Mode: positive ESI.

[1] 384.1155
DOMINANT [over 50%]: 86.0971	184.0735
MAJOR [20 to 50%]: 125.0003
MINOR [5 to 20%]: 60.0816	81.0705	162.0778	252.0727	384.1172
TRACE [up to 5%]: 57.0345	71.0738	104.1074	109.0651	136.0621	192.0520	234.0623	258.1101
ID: By mass alone: 86.0971 C5H12N+, 81.0705 C6H9+, 60.0816 C3H10N+. Retention 4.4 min.

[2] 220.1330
DOMINANT [over 50%]: 90.0556 [C3H8NO2+ (loss of C10H10)]
MAJOR [20 to 50%]: 202.1078	220.1339 [C13H18NO2+ precursor]
MINOR [5 to 20%]: 57.0707 [C4H9+ (loss of C9H9NO2)]	59.0500 [C3H7O+ (loss of C10H11NO)]	67.0550 [C5H7+ (loss of C8H11NO2)]	69.0707 [C5H9+ (loss of C8H9NO2)]	72.0452 [C3H6NO+ (loss of C10H12O)]	85.0655 [C5H9O+ (loss of C8H9NO)]	95.0498 [C6H7O+ (loss of C7H11NO)]	98.0243 [C4H4NO2+ (loss of C9H14)]	103.0758 [C5H11O2+ (loss of C8H7N)]	116.0346	124.0757 [C7H10NO+ (loss of C6H8O)]	184.0968
TRACE [up to 5%]: 70.0294	73.0292	142.0869
ID: Best ion formula, uncertain: C13H18NO2+. This spectrum alone may not be enough to confirm it. (p = 0.55). Retention 4.5 min.

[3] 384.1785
DOMINANT [over 50%]: 184.0735 [C5H15NO4P+]
MAJOR [20 to 50%]: 86.0971 [C5H12N+]	125.0002 [C2H6O4P+]	384.1782 [C15H31NO8P+ precursor]
MINOR [5 to 20%]: 60.0817 [C3H10N+]	81.0706 [C6H9+]	252.0722
TRACE [up to 5%]: 56.0504	57.0343	67.0552	71.0737	89.0632	104.1077	109.0656	258.1104	328.8811
ID: Tentatively the lipid LPC 7:1;O (C15H30NO8P, [M+H]+). (p = 0.82). Retention 4.5 min.

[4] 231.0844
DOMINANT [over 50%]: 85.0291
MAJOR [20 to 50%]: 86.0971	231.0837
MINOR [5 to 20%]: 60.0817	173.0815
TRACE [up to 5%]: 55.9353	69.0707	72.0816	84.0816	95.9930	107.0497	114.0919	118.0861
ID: By mass alone: 60.0817 C3H10N+. Retention 4.5 min.

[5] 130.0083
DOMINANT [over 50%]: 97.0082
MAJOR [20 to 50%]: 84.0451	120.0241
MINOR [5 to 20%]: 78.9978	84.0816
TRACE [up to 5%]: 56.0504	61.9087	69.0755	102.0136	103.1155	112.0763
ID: Reads as aluminium adduct ion (AlC3H5NO3+). (p = 0.52). Retention 4.5 min.

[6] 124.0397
DOMINANT [over 50%]: 124.0396 [C6H6NO2+ precursor]
MAJOR [20 to 50%]: 112.0398
MINOR [5 to 20%]: 96.0450 [C5H6NO+ (loss of CO)]
TRACE [up to 5%]: 54.0685	55.9829	100.1137
ID: The ion is C6H6NO2+. This scan alone may not settle the call. (p = 0.95). Retention 4.5 min.

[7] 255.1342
DOMINANT [over 50%]: 148.1122 [C10H14N+ (loss of C2H5NO4)]	175.1232 [C11H15N2+ (loss of CH4O4)]
MAJOR [20 to 50%]: 84.0815 [C5H10N+ (loss of C7H9NO4)]
MINOR [5 to 20%]: 56.0504 [C3H6N+ (loss of C9H13NO4)]	82.0658 [C5H8N+ (loss of C7H11NO4)]	94.0657 [C6H8N+ (loss of C6H11NO4)]	120.0810 [C8H10N+ (loss of C4H9NO4)]	158.0967 [C11H12N+ (loss of CH7NO4)]	176.1073 [C11H14NO+ (loss of CH5NO3)]	219.1132 [C12H15N2O2+ (loss of 2 H2O)]	237.1236 [C12H17N2O3+ (loss of H2O)]
TRACE [up to 5%]: 67.0552 [C5H7+ (loss of C7H12N2O4)]	96.0813 [C6H10N+ (loss of C6H9NO4)]	133.0887	134.0966	143.0731	146.0970	163.1234
ID: Likely pyrraline, NC(CCCCn1c(C=O)ccc1CO)C(=O)O (C12H18N2O4, [M+H]+). Likely class: Carboxylic acids and derivatives. (p = 0.70). Retention 4.5 min.
Ranked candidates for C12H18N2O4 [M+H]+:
- pyrraline, NC(CCCCn1c(C=O)ccc1CO)C(=O)O 70%
- NC(CCCCc1cc(CO)[nH]c1C=O)C(=O)O 4%
- other 26%

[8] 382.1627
DOMINANT [over 50%]: 184.0735 [C5H15NO4P+ (loss of C10H14O4)]
MAJOR [20 to 50%]: 86.0971 [C5H12N+]	125.0002 [C2H6O4P+]	382.1628 [C15H29NO8P+ precursor]
MINOR [5 to 20%]: 60.0816 [C3H10N+]	104.1075 [C5H14NO+]
TRACE [up to 5%]: 55.0188	57.0343	71.0737	97.0653 [C6H9O+]	129.0549 [C6H9O3+]
ID: Best ion formula, uncertain: C15H29NO8P+. (p = 0.75). Retention 4.5 min.

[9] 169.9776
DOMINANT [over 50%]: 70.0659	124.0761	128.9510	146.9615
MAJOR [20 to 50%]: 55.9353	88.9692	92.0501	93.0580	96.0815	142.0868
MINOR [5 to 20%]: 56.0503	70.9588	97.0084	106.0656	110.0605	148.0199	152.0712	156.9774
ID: Reads as iron adduct ion (FeC4H6N2O2+). (p = 0.83). Retention 4.5 min.

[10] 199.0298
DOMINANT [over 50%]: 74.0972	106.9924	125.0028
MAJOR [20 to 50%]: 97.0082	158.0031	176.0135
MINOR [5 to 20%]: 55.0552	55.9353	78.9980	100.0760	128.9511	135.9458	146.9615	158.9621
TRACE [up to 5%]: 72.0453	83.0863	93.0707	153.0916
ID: By mass alone: 55.0552 C4H7+. Retention 4.5 min.

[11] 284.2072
DOMINANT [over 50%]: 239.1493 [C10H23O6+ (loss of C2H7N)]
MAJOR [20 to 50%]: 89.0604 [C4H9O2+ (loss of C8H21NO4)]	133.0864 [C6H13O3+ (loss of C6H17NO3)]
MINOR [5 to 20%]: 284.2073 [C12H30NO6+ precursor]
TRACE [up to 5%]: 151.0968	177.1127	177.9233
ID: [M+NH4]+ of C12H26O6; best candidate, uncertain: 3,6,9,12,15-Pentaoxaheptadecan-1-ol, CCOCCOCCOCCOCCOCCO. (p = 0.54). Retention 4.6 min.
Ranked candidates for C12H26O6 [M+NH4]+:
- 3,6,9,12,15-Pentaoxaheptadecan-1-ol, CCOCCOCCOCCOCCOCCO 54%
- other 46%

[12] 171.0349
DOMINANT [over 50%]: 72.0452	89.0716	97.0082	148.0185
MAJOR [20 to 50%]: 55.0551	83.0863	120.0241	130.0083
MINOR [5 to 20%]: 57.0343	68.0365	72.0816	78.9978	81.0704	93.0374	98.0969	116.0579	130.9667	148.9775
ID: Not annotated. Retention 4.6 min.

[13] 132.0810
DOMINANT [over 50%]: 132.0811 [C9H10N+ precursor]
MAJOR [20 to 50%]: 86.0972
MINOR [5 to 20%]: 115.0545 [C9H7+ (loss of NH3)]	117.0578 [C8H7N+•]
TRACE [up to 5%]: 58.0661	68.9750	69.0707	70.9529	86.0608	90.9577	91.0547 [C7H7+ (loss of C2H3N)]	105.0706 [C8H9+ (loss of HCN)]	130.0656
ID: The ion is C9H10N+. (p = 1.00). Retention 4.6 min.

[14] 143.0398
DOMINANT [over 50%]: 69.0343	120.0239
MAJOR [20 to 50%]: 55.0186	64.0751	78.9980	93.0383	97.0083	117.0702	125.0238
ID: By mass alone: 69.0343 C4H5O+. Retention 4.6 min.

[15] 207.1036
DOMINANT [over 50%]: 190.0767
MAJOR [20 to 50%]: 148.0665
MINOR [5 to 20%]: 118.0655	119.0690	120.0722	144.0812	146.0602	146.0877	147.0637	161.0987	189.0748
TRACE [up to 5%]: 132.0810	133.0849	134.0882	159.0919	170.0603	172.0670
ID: Best ion formula, uncertain: C11H13N2O2+. The selected precursor is its M+2 isotope peak. Retention 4.6 min.

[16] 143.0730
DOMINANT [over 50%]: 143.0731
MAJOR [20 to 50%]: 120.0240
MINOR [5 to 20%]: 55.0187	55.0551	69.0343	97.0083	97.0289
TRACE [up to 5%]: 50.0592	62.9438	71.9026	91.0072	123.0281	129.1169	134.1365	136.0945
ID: By mass alone: 69.0343 C4H5O+, 55.0551 C4H7+, 55.0187 C3H3O+. Retention 4.6 min.

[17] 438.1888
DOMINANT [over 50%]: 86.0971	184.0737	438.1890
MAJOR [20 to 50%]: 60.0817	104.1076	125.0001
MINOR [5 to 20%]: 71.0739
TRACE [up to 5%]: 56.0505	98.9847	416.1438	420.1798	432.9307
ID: Ranked ion formulas (unconfirmed): C18H33NO9P+ (93% of fragment height); C23H29NNaO6+ (93% of fragment height). If right, neutral C18H32NO9P, [M+H]+. Assuming C18H33NO9P+: main product ions: 184.0737 C5H15NO4P+, 125.0001 C2H6O4P+, 104.1076 C5H14NO+, 98.9847 H4O4P+, 86.0971 C5H12N+, 60.0817 C3H10N+. Retention 4.6 min.

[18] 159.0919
DOMINANT [over 50%]: 132.0811 [C9H10N+ (loss of HCN)]	159.0918 [C10H11N2+ precursor]
MINOR [5 to 20%]: 55.9353	115.0545 [C9H7+ (loss of CH4N2)]	117.0578	118.0652 [C8H8N+ (loss of C2H3N)]	130.0654 [C9H8N+ (loss of CH3N)]	141.0182	142.0650 [C10H8N+ (loss of NH3)]
TRACE [up to 5%]: 70.0615	72.0452	89.9034	128.9510	131.0695	131.0819
ID: The ion is C10H11N2+. This scan alone may not settle the call. (p = 0.97). Retention 4.6 min.

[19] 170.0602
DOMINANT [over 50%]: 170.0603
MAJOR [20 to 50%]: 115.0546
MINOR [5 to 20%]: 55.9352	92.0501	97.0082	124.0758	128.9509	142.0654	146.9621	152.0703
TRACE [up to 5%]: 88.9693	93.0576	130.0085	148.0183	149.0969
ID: The ion is C11H8NO+. Possibly formed in the source. Retention 4.6 min.

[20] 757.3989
DOMINANT [over 50%]: 70.0660 [C4H8N+]
MAJOR [20 to 50%]: 757.4025 [C35H53N10O9+ precursor]
MINOR [5 to 20%]: 112.0877 [C5H10N3+]	116.0710 [C5H10NO2+]	120.0812 [C8H10N+]	155.0819 [C7H11N2O2+]	209.1396 [C9H21O5+]	237.1349
TRACE [up to 5%]: 97.0773 [C5H9N2+]	98.0608	165.8266	167.1177	223.0237	333.6683	504.2480
ID: [M+H]+ of C35H52N10O9; a weak lead is [des-Phe(8), des-Arg(9)]-bradykinin, N=C(N)NCCCC(N)C(=O)N1CCCC1C(=O)N1CCCC1C(=O)NCC(=O)NC(Cc1ccccc1)C(=O)NC(CO)C(=O)N1CCCC1C(=O)O or something close to it. (p = 0.61). Retention 4.6 min.
Ranked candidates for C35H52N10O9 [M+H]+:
- [des-Phe(8), des-Arg(9)]-bradykinin, N=C(N)NCCCC(N)C(=O)N1CCCC1C(=O)N1CCCC1C(=O)NCC(=O)NC(Cc1ccccc1)C(=O)NC(CO)C(=O)N1CCCC1C(=O)O 61%
- other 39%

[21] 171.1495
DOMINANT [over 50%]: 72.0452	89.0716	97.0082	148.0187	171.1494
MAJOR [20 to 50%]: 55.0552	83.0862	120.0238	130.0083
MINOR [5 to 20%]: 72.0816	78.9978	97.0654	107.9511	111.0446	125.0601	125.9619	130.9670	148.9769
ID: C9H19N2O+; most likely C9H18N2O as [M+H]+. No structure assigned. Retention 4.6 min.

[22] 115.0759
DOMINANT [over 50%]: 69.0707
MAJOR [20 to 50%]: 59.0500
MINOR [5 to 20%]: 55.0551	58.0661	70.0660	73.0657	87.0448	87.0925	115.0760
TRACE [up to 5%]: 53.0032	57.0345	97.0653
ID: Neutral losses: CH2O2 to 69.0707. By mass alone: 87.0448 C4H7O2+, 73.0657 C4H9O+, 70.0660 C4H8N+, 69.0707 C5H9+, 59.0500 C3H7O+, 58.0661 C3H8N+, 55.0551 C4H7+. Retention 4.7 min.

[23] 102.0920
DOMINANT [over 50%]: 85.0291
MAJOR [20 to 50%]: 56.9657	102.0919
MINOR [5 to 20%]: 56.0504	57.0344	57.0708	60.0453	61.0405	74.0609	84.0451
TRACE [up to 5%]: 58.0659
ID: Best ion formula, uncertain: C5H12NO+. Retention 4.7 min.

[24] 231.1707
DOMINANT [over 50%]: 100.0763 [C5H10NO+ (loss of C6H13NO2)]	214.1439 [C11H20NO3+ (loss of NH3)]
MAJOR [20 to 50%]: 56.0504 [C3H6N+ (loss of C8H17NO3)]	86.0971 [C5H12N+ (loss of C6H11NO3)]	132.1021 [C6H14NO2+ (loss of C5H9NO)]	168.1384 [C10H18NO+ (loss of CH5NO2)]	231.1704 [C11H23N2O3+ precursor]
MINOR [5 to 20%]: 55.0550 [C4H7+ (loss of C7H16N2O3)]	69.0706 [C5H9+ (loss of C6H14N2O3)]	72.0815 [C4H10N+ (loss of C7H13NO3)]	85.0290 [C4H5O2+ (loss of C7H18N2O)]	112.0763 [C6H10NO+ (loss of C5H13NO2)]	139.1118 [C9H15O+ (loss of C2H8N2O2)]
TRACE [up to 5%]: 67.0551	73.0654	82.0658	189.7932
ID: [M+H]+ of C11H22N2O3; a weak lead is 2-(5-aminopentanoylamino)-4-methylpentanoic acid, CC(C)CC(NC(=O)CCCCN)C(=O)O or something close to it. (p = 0.56). Retention 4.7 min.
Ranked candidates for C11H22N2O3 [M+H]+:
- 2-(5-aminopentanoylamino)-4-methylpentanoic acid, CC(C)CC(NC(=O)CCCCN)C(=O)O 56%
- other 44%

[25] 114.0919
DOMINANT [over 50%]: 114.0918 [C6H12NO+ precursor]
MAJOR [20 to 50%]: 69.0707 [C5H9+ (loss of CH3NO)]
MINOR [5 to 20%]: 55.0552 [C4H7+ (loss of C2H5NO)]	68.0503 [C4H6N+ (loss of C2H6O)]	72.9380	79.0550 [C6H7+ (loss of H2O + NH3)]	90.9482
TRACE [up to 5%]: 55.0186 [C3H3O+ (loss of C3H9N)]	58.0660 [C3H8N+ (loss of C3H4O)]	59.0500 [C3H7O+ (loss of C3H5N)]	65.9306	72.0452 [C3H6NO+ (loss of C3H6)]	83.0861	86.0604 [C4H8NO+ (loss of C2H4)]	86.0722	87.0444	96.0812 [C6H10N+ (loss of H2O)]	97.0653 [C6H9O+ (loss of NH3)]
ID: C6H12NO+; most likely C6H11NO as [M+H]+. No structure assigned. (p = 0.84). Retention 4.7 min.
Ranked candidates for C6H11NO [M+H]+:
- Caprolactam, OC1=NCCCCC1 45%
- other 55%

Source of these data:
Species: Mus musculus
Instrument: Q Exactive
Preparation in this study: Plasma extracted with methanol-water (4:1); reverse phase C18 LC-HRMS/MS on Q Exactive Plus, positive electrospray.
Treatment: prebiotic
Material: blood plasma
Health: healthy
Extract: methanol-water (4:1)
Strain: C57Bl/6j
Method: C18 positive, Q Exactive Plus
Dataset: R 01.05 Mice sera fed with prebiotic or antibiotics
